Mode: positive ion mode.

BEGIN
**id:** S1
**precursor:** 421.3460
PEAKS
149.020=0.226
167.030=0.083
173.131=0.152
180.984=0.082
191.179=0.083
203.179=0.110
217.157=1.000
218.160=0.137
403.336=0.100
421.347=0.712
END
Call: Best ion formula, uncertain: C30H45O+. (p = 0.78). RT 6.2 min.
Annotated peaks: m/z 173.131 C13H17+; m/z 191.179 C14H23+; m/z 203.179 C15H23+; m/z 217.157 C15H21O+; m/z 403.336 C30H43+ (H2O lost)
Possible structures (probability): CC(C)C1C(O)CC2(C)CCC3(C)C(=CCC4C5(C)C=CC(=O)C(C)(C)C5CCC43C)C12 as [M+H-H2O]+: 0.10; C=C1CCC2(C)CCC3(C)C(=CCC4C5(C)CCC(=O)C(C)(C)C5C=CC43C)C2C1C as [M+H]+: 0.10; not listed: 0.80

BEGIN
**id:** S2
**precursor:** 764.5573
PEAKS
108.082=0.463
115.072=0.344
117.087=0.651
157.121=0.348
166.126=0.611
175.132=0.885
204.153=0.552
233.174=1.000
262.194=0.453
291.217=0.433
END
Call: Probably HexCer 36:2;O3, C42H79NO9, as [M+Na]+. This ion alone may not settle the call. (p = 0.72). RT 6.2 min.
Annotated peaks: m/z 157.121 C9H17O2+; m/z 175.132 C9H19O3+; m/z 233.174 C12H25O4+; m/z 291.217 C15H31O5+

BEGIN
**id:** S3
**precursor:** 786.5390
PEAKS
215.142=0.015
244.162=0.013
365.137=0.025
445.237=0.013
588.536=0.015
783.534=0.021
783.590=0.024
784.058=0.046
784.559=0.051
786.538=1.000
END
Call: Best ion formula, uncertain: C46H77NO7P+. This ion alone may not settle the call. RT 6.2 min.

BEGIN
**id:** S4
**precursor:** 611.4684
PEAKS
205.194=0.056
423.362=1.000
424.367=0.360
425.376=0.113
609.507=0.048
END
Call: C39H63O5+; most likely C39H62O5 as [M+H]+. No structure assigned. (p = 0.87). RT 6.2 min.
Annotated peaks: m/z 205.194 C15H25+; m/z 423.362 C30H47O+; m/z 425.376 C30H49O+

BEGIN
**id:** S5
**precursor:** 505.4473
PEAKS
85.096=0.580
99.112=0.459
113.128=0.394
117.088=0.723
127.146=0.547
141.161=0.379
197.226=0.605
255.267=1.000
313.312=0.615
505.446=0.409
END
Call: Best ion formula, uncertain: C29H61O6+. Much of the strong signal is not assigned to this ion. RT 6.3 min.

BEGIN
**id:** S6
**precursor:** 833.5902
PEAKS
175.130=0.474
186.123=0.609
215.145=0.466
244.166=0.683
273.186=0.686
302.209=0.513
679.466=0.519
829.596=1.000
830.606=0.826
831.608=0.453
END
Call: Best ion formula, uncertain: C48H83NO8P+. What was isolated is the M+1 isotope of that ion. RT 6.6 min.

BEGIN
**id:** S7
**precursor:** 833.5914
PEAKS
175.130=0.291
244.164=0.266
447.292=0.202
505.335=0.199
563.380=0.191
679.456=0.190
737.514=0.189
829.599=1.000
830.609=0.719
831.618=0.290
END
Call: Best ion formula, uncertain: C48H83NO8P+. What was isolated is the M+1 isotope of that ion. RT 6.6 min.

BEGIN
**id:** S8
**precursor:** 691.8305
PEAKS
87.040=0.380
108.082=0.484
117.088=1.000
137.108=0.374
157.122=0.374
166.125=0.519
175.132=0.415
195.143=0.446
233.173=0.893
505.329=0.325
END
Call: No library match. No formula scored well. By mass alone: 137.108 C8H13N2+, 108.082 C7H10N+. RT 6.7 min.

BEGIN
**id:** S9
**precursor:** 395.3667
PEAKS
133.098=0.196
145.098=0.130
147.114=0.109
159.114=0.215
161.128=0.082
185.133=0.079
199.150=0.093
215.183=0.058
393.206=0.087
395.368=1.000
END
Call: Best ion formula, uncertain: C29H47+. This scan alone may not settle the call. RT 6.7 min.

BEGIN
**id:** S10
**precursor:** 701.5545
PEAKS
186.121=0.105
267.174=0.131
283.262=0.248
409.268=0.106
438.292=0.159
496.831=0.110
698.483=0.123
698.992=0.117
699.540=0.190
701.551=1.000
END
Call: Best ion formula, uncertain: C38H78NaO9+. This ion alone may not settle the call. RT 6.8 min.

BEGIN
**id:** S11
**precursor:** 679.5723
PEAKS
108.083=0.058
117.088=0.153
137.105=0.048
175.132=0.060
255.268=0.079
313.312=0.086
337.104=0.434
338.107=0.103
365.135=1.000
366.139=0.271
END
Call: Best ion formula, uncertain: C38H79O9+. RT 6.8 min.

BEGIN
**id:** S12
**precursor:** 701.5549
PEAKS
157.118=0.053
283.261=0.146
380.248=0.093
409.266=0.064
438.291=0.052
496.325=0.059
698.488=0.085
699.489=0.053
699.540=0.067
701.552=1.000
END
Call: Best ion formula, uncertain: C38H78NaO9+. This ion alone may not settle the call. RT 6.8 min.

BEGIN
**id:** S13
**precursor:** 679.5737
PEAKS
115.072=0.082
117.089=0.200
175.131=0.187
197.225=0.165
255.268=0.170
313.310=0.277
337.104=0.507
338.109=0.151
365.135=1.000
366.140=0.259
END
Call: Best ion formula, uncertain: C38H79O9+. RT 6.8 min.

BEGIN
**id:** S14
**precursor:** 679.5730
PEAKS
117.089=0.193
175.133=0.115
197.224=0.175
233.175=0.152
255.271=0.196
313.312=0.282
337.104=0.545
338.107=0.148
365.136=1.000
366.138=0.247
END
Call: Best ion formula, uncertain: C38H79O9+. RT 6.8 min.

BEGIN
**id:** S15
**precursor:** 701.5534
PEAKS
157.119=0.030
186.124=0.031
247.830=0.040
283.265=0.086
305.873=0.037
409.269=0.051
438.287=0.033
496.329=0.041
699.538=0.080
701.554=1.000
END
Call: Best ion formula, uncertain: C38H78NaO9+. This ion alone may not settle the call. RT 6.8 min.

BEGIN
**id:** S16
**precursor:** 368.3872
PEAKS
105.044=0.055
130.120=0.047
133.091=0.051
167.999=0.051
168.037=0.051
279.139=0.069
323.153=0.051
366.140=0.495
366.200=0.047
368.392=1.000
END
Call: Best ion formula, uncertain: C24H50NO+. This scan alone may not settle the call. RT 6.8 min.

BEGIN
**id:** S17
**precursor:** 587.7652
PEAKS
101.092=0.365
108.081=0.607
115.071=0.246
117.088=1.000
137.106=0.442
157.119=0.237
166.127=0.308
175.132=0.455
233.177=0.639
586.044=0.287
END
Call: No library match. No formula scored well. By mass alone: 108.081 C7H10N+. RT 6.9 min.

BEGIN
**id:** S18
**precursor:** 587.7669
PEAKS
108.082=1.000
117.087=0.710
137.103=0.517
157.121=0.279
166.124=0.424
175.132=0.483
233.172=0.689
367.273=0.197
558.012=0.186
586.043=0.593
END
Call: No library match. No formula scored well. RT 6.9 min.

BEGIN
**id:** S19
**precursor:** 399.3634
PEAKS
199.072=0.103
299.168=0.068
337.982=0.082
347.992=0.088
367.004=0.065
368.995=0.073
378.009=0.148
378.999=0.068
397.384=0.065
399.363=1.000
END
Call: Best ion formula, uncertain: C28H47O+. This scan alone may not settle the call. RT 7.0 min.

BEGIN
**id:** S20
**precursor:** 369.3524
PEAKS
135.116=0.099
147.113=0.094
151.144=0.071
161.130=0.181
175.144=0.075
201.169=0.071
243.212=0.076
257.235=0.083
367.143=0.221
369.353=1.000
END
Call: Best ion formula, uncertain: C27H45+. RT 7.0 min.

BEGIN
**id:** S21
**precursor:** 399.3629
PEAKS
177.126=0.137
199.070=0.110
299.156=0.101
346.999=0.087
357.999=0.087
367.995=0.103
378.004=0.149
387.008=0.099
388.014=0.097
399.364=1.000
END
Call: Best ion formula, uncertain: C28H47O+. This scan alone may not settle the call. RT 7.0 min.

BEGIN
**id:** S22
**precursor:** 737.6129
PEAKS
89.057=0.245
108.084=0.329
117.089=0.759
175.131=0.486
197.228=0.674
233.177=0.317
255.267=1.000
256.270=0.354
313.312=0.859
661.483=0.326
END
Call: Best ion formula, uncertain: C41H85O10+. This scan alone may not settle the call. RT 7.0 min.

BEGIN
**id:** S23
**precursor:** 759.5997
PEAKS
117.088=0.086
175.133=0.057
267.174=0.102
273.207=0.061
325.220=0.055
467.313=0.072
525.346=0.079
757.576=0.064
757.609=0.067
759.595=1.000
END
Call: Best ion formula, uncertain: C41H84NaO10+. This ion alone may not settle the call. RT 7.0 min.

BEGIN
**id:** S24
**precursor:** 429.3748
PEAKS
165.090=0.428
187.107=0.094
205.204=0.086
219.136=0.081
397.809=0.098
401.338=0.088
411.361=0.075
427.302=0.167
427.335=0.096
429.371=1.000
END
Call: Composition C29H49O2+; not identified further. This scan alone may not settle the call. RT 7.0 min.

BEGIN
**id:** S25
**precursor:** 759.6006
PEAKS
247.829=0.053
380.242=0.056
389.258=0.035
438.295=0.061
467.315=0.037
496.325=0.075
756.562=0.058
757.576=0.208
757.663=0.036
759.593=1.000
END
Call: Best ion formula, uncertain: C41H84NaO10+. This ion alone may not settle the call. RT 7.0 min.

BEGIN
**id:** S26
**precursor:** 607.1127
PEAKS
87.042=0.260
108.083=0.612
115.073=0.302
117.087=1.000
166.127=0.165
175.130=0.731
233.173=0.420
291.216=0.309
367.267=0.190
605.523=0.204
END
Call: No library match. No formula scored well. By mass alone: 87.042 C4H7O2+. RT 7.1 min.

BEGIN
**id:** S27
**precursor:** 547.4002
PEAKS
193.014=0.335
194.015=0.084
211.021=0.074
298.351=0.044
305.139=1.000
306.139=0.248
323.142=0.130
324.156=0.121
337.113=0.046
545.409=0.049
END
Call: [M+H]+ of C33H54O6; a weak lead is Tris(2-ethylhexyl)trimellitate, CCCCC(CC)COC(=O)c1ccc(C(=O)OCC(CC)CCCC)c(C(=O)OCC(CC)CCCC)c1 or something close to it. This scan alone may not settle the call. (p = 0.54). RT 7.2 min.
Annotated peaks: m/z 193.014 C9H5O5+; m/z 211.021 C9H7O6+; m/z 305.139 C17H21O5+
Possible structures for C33H54O6 [M+H]+ (probability): Tris(2-ethylhexyl)trimellitate, CCCCC(CC)COC(=O)c1ccc(C(=O)OCC(CC)CCCC)c(C(=O)OCC(CC)CCCC)c1: 0.34; trioctyl benzene-1,2,4-tricarboxylate, CCCCCCCCOC(=O)c1ccc(C(=O)OCCCCCCCC)c(C(=O)OCCCCCCCC)c1: 0.15; CCCCCC(C)COC(=O)c1ccc(C(=O)OCCC(C)CCCC)c(C(=O)OCCCCC(C)CC)c1: 0.04; tris(2-methylheptyl) benzene-1,2,4-tricarboxylate, CCCCCC(C)COC(=O)c1ccc(C(=O)OCC(C)CCCCC)c(C(=O)OCC(C)CCCCC)c1: 0.04; not listed: 0.43

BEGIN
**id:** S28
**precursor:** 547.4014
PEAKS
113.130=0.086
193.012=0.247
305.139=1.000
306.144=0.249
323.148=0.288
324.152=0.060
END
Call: C33H55O6+; most likely C33H54O6 as [M+H]+. No structure assigned. (p = 0.94). RT 7.2 min.
Annotated peaks: m/z 113.130 C8H17+; m/z 193.012 C9H5O5+; m/z 305.139 C17H21O5+; m/z 323.148 C17H23O6+
Possible structures for C33H54O6 [M+H]+ (probability): Tris(2-ethylhexyl)trimellitate, CCCCC(CC)COC(=O)c1ccc(C(=O)OCC(CC)CCCC)c(C(=O)OCC(CC)CCCC)c1: 0.30; trioctyl benzene-1,2,4-tricarboxylate, CCCCCCCCOC(=O)c1ccc(C(=O)OCCCCCCCC)c(C(=O)OCCCCCCCC)c1: 0.14; tris(6-methylheptyl) benzene-1,2,4-tricarboxylate, CC(C)CCCCCOC(=O)c1ccc(C(=O)OCCCCCC(C)C)c(C(=O)OCCCCCC(C)C)c1: 0.09; trioctan-2-yl benzene-1,2,4-tricarboxylate, CCCCCCC(C)OC(=O)c1ccc(C(=O)OC(C)CCCCCC)c(C(=O)OC(C)CCCCCC)c1: 0.04; not listed: 0.43

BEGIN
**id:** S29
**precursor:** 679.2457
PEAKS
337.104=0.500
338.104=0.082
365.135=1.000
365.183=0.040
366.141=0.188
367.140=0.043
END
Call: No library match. Candidate ion formulas, none certain: C29H43O18+, score 0.27. RT 7.3 min.

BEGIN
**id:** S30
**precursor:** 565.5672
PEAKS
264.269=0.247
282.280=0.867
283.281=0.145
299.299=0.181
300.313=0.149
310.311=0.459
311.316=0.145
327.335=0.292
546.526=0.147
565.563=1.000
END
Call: [M+H]+ of C36H72N2O2; a weak lead is N-[2-(hexadecanoylamino)ethyl]octadecanamide, CCCCCCCCCCCCCCCCCC(=O)NCCNC(=O)CCCCCCCCCCCCCCC or something close to it. This scan alone may not settle the call. (p = 0.69). RT 7.3 min.
Annotated peaks: m/z 264.269 C18H34N+; m/z 282.280 C18H36NO+; m/z 310.311 C20H40NO+; m/z 327.335 C20H43N2O+; m/z 565.563 C36H73N2O2+ precursor
Possible structures for C36H72N2O2 [M+H]+ (probability): N-[2-(hexadecanoylamino)ethyl]octadecanamide, CCCCCCCCCCCCCCCCCC(=O)NCCNC(=O)CCCCCCCCCCCCCCC: 0.69; not listed: 0.31

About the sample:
Organism or sample type: Homo sapiens
MS platform: maXis
Sample metadata: clinical group: healthy; material: skin
Project: DrugMetabolism
MassIVE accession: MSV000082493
